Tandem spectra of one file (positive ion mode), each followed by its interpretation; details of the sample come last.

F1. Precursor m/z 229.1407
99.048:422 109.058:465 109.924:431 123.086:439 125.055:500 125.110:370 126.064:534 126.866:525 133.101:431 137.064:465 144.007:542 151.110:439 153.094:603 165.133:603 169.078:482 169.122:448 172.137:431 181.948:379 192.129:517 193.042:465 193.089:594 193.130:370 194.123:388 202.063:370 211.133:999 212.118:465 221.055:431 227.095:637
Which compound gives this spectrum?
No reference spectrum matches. Formula: undetermined. Elutes at 151 s.

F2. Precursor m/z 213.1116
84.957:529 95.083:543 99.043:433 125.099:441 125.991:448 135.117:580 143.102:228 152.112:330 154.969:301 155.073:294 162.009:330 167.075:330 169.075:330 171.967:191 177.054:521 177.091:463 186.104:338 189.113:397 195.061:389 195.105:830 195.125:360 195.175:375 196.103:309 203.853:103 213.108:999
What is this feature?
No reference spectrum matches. Formula: undetermined. Mass differences fit 2 H2O to 177.091. Low-mass fragments fit 135.117 C10H15+. Elutes at 130 s.

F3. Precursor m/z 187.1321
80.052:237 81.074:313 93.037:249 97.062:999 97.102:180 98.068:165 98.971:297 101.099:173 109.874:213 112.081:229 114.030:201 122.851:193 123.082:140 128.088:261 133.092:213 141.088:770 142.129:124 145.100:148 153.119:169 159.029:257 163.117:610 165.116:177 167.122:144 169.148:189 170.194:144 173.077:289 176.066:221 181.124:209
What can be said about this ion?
Tentative composition C10H19O3+. Much of the strong signal is not assigned to this ion. Elutes at 169 s.

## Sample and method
Organism: Homo sapiens
Acquired on: maXis
Sample metadata: material: skin swab, middle finger; clinical group: healthy; method: C18 reverse phase, ESI positive, maXis Impact HD; extract: ethanol-water (1:1)
Project: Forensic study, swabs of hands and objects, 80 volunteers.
Keywords: Forensic, Objects, Human habitat, Hands, Skin, Swab
MassIVE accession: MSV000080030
